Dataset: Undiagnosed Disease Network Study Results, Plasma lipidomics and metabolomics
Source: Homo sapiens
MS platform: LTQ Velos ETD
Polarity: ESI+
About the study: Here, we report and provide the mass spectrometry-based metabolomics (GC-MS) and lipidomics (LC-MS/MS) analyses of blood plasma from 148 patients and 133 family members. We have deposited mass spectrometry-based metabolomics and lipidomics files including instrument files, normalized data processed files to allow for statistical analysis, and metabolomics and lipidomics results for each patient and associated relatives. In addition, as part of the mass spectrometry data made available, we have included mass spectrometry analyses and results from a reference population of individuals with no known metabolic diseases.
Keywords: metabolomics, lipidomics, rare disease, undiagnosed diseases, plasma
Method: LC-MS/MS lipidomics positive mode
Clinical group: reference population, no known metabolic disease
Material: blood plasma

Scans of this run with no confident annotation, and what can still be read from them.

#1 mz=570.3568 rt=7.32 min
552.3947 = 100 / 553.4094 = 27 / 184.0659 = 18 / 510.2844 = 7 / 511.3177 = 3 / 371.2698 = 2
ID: Tentative composition C30H53NO7P+. A better scan would help confirm this. Much of the strong signal is not assigned to this ion.

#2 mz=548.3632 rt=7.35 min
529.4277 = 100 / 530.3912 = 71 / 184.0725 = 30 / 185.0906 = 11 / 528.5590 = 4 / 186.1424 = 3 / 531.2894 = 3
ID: The ion is C28H53NO7P+. The selected precursor is its M+2 isotope peak.

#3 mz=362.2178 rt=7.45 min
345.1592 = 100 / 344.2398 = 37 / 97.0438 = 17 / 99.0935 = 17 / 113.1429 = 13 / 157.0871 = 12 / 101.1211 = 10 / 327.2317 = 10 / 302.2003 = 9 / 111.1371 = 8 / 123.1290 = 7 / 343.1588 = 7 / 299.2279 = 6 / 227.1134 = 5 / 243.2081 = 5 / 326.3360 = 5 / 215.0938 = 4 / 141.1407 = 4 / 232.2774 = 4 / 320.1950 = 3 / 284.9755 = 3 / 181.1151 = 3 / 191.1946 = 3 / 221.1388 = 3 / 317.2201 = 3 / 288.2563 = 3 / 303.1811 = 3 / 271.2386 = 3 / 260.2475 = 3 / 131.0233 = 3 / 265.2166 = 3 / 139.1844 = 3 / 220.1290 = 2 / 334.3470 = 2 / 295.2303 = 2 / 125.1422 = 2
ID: The ion is C17H32NO7+. A better scan would help confirm this. Much of the strong signal is not assigned to this ion.
